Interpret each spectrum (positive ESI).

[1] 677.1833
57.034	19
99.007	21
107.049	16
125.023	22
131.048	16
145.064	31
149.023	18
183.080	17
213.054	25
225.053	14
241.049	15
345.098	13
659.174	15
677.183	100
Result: Mass differences fit H2O to 659.174. Candidate ion formulas, none certain: C35H33O14+, score 0.62; C33H34NaO14+, score 0.17. Top candidate: [M+H]+ of C35H32O14. Assuming C35H33O14+: fragments: 659.174 C35H31O13+, 241.049 C14H9O4+, 225.053 C14H9O3+, 213.054 C13H9O3+, 183.080 C13H11O+, 149.023 C8H5O3+, 145.064 C10H9O+, 131.048 C9H7O+, 125.023 C6H5O3+, 107.049 C7H7O+, 99.007 C4H3O3+, 57.034 C3H5O+. It comes off at 3.4 min.

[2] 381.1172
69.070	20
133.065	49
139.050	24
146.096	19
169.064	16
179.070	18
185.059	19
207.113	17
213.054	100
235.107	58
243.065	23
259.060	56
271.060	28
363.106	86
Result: Ion formula probably C18H21O9+. It comes off at 3.5 min.
Assigned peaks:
  69.070 = C5H9+
  133.065 = C9H9O+
  169.064 = C12H9O+
  179.070 = C10H11O3+
  185.059 = C12H9O2+
  213.054 = C13H9O3+
  243.065 = C14H11O4+
  259.060 = C14H11O5+
  271.060 = C15H11O5+
  363.106 = C18H19O8+

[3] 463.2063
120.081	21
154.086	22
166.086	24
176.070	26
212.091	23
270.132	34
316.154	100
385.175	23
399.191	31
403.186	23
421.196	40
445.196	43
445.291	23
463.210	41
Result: Ion formula probably C23H31N2O8+. It comes off at 3.8 min.
Assigned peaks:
  120.081 = C8H10N+
  154.086 = C8H12NO2+
  166.086 = C9H12NO2+
  176.070 = C10H10NO2+
  212.091 = C10H14NO4+
  270.132 = C13H20NO5+
  316.154 = C18H22NO4+
  385.175 = C21H25N2O5+
  399.191 = C22H27N2O5+
  403.186 = C21H27N2O6+
  421.196 = C21H29N2O7+
  445.196 = C23H29N2O7+
  463.210 = C23H31N2O8+ (precursor)

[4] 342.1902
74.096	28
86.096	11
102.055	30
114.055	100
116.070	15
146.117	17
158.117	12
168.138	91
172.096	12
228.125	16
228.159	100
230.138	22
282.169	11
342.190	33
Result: Likely formula C17H27NO6 ([M+H]+, ion C17H28NO6+). It comes off at 3.6 min.
Assigned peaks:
  74.096 = C4H12N+
  86.096 = C5H12N+
  102.055 = C4H8NO2+
  114.055 = C5H8NO2+
  116.070 = C5H10NO2+
  146.117 = C7H16NO2+
  158.117 = C8H16NO2+
  168.138 = C10H18NO+
  172.096 = C8H14NO3+
  228.159 = C12H22NO3+
  230.138 = C11H20NO4+
  282.169 = C15H24NO4+
  342.190 = C17H28NO6+ (precursor)

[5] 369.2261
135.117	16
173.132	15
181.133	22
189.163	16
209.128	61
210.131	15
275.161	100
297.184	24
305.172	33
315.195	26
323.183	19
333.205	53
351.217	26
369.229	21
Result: Likely formula C20H32O6 ([M+H]+, ion C20H33O6+). It comes off at 3.6 min.
Assigned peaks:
  135.117 = C10H15+
  173.132 = C13H17+
  189.163 = C14H21+
  297.184 = C20H25O2+
  315.195 = C20H27O3+
  333.205 = C20H29O4+
  351.217 = C20H31O5+
  369.229 = C20H33O6+ (precursor)

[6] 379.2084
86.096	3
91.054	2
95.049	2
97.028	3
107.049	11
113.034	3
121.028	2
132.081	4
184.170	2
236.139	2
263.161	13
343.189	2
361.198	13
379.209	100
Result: Mass differences fit H2O to 361.198. Small ions: 132.081 C9H10N+, 113.034 C4H5N2O2+, 107.049 C7H7O+, 97.028 C5H5O2+, 95.049 C6H7O+, 91.054 C7H7+, 86.096 C5H12N+. Commonly read as 91.054 (benzyl or tropylium), 86.096 (leucine or isoleucine immonium), though other structures fit. Candidate ion formulas, none certain: C17H27N6O4+, score 0.28. It comes off at 3.7 min.

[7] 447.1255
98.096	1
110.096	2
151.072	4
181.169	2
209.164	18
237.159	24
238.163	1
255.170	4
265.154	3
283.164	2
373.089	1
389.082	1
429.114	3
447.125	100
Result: Mass differences fit H2O to 429.114. Small ions: 110.096 C7H12N+, 98.096 C6H12N+. It comes off at 3.5 min.

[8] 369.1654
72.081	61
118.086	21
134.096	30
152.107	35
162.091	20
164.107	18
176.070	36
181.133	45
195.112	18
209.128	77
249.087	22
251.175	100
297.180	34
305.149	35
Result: Ion formula probably C17H25N2O7+. This ion alone may not settle the call. It comes off at 3.7 min.
Assigned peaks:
  72.081 = C4H10N+
  118.086 = C5H12NO2+
  134.096 = C9H12N+
  152.107 = C9H14NO+
  162.091 = C10H12NO+
  164.107 = C10H14NO+
  176.070 = C10H10NO2+
  181.133 = C10H17N2O+
  195.112 = C10H15N2O2+
  209.128 = C11H17N2O2+
  249.087 = C12H13N2O4+
  251.175 = C14H23N2O2+
  297.180 = C15H25N2O4+
  305.149 = C16H21N2O4+

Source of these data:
Organism or sample type: Alternaria
Instrument: Q Exactive
Preparation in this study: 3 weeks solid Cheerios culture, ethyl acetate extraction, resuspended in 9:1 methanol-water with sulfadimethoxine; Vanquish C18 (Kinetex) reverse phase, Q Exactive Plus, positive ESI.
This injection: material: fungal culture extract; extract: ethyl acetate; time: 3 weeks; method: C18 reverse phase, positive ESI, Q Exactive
Dataset: Chemical and Genetic Fungal Diversity
Repository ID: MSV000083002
